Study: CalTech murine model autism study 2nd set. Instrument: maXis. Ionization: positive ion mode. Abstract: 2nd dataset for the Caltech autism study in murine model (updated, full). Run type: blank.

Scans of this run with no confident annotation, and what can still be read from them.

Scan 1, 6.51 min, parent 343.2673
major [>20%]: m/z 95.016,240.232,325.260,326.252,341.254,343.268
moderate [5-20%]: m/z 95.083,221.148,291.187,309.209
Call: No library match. Formula: undetermined.

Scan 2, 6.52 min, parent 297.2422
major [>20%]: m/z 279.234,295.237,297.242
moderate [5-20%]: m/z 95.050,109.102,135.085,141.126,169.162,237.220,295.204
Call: Tentative composition C18H33O3+.

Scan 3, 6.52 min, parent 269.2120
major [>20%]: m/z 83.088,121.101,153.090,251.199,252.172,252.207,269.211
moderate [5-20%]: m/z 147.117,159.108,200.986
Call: Tentative composition C16H29O3+.

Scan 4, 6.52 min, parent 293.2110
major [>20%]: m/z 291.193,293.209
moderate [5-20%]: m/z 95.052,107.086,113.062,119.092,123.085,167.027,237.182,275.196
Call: Tentative composition C18H29O3+.

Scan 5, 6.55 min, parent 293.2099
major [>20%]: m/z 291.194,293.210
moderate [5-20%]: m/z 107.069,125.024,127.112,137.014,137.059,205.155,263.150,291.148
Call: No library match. Formula: undetermined. Fragments with one fitting formula: 125.024 C6H5O3+, 107.069 C4H11O3+.

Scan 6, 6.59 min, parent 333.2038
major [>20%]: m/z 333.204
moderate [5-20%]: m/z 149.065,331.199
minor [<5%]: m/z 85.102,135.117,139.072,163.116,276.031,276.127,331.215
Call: Tentative composition C18H30NaO4+. This ion alone may not settle the call.

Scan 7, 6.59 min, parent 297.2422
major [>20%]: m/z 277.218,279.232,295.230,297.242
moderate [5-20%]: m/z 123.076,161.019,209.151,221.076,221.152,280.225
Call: Ion formula C18H33O3+; adduct and structure open.

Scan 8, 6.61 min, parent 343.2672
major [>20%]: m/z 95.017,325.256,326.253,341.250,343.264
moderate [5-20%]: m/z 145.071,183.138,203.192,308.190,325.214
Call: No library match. Ranked ion formulas (unconfirmed): C20H39O2S+ 0.13. Neutral losses: H2O to 325.256.

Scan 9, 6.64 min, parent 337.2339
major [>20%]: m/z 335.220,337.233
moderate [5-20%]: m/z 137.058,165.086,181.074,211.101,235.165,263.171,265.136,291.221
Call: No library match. Ranked ion formulas (unconfirmed): C15H33N2O6+ 0.14.

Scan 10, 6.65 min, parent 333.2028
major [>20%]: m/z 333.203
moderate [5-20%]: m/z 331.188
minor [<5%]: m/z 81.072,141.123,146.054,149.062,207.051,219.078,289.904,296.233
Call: Ion formula C18H30NaO4+; adduct and structure open. This ion alone may not settle the call.

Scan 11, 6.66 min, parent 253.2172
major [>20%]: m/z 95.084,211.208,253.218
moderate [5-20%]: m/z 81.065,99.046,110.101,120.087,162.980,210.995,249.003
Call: Tentative composition C16H29O2+.

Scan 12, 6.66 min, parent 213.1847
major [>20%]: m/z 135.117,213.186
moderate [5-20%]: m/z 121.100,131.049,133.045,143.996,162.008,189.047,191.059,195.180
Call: Tentative composition C13H25O2+. Much of the strong signal is not assigned to this ion.

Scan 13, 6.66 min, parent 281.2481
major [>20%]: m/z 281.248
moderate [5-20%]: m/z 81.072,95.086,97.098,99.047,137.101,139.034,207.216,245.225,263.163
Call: Tentative composition C18H33O2+.

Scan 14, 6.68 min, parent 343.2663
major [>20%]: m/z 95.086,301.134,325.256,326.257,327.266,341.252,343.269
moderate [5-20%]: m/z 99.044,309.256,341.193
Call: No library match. Formula: undetermined. Neutral losses: H2O to 325.256. Fragments with one fitting formula: 95.086 C7H11+.

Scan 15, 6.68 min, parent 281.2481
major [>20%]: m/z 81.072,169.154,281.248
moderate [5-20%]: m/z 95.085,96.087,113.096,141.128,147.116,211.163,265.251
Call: Ion formula C18H33O2+; adduct and structure open.

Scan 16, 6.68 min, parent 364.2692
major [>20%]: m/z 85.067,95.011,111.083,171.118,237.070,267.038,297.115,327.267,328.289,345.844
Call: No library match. Formula: undetermined.

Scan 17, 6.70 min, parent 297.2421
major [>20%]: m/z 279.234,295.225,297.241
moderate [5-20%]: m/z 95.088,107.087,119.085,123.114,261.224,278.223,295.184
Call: Ion formula C18H33O3+; adduct and structure open.

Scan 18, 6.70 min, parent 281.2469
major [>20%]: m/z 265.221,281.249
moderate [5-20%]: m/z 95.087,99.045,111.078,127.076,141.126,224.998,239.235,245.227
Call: Ion formula C18H33O2+; adduct and structure open. This scan alone may not settle the call.

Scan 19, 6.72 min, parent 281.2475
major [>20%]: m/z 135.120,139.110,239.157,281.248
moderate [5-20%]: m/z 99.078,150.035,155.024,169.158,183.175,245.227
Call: Tentative composition C18H33O2+.

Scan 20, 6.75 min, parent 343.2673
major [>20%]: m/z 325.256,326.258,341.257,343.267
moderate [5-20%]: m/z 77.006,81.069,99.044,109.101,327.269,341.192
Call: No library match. Formula: undetermined. Neutral losses: H2O to 325.256. Fragments with one fitting formula: 109.101 C8H13+.

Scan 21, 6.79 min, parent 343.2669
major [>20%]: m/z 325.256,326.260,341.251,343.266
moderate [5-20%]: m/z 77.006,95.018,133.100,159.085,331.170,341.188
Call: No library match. Formula: undetermined. Neutral losses: H2O to 325.256.

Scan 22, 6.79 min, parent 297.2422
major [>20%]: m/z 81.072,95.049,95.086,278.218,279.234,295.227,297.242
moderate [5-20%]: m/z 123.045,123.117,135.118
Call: Ion formula C18H33O3+; adduct and structure open.

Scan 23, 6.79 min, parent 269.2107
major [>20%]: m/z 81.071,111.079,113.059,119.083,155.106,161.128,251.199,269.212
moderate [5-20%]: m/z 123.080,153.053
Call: Tentative composition C16H29O3+.

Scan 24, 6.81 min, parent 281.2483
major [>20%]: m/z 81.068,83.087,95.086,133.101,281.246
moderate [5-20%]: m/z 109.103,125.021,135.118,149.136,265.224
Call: Tentative composition C18H33O2+.

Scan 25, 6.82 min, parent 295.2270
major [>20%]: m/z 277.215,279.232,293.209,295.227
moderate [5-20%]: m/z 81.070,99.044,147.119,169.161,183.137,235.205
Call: Ion formula C18H31O3+; adduct and structure open.

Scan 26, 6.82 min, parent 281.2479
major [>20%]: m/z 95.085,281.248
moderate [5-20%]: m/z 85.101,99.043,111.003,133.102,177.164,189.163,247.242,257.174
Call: Tentative composition C18H33O2+.

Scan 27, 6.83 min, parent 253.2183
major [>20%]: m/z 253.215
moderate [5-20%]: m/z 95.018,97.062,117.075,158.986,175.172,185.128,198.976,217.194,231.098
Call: Tentative composition C16H29O2+. This scan alone may not settle the call. Much of the strong signal is not assigned to this ion.

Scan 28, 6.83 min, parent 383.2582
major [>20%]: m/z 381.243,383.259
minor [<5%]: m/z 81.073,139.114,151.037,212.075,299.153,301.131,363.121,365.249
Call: Tentative composition C25H35O3+.

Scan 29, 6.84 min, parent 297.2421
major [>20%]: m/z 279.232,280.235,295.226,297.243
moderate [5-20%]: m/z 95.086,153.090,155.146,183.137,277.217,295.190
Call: Tentative composition C18H33O3+.

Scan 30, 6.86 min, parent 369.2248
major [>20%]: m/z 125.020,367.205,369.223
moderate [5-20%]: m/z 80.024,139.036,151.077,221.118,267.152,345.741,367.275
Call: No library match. Formula: undetermined. Fragments with one fitting formula: 151.077 C9H11O2+, 80.024 C3H2N3+.
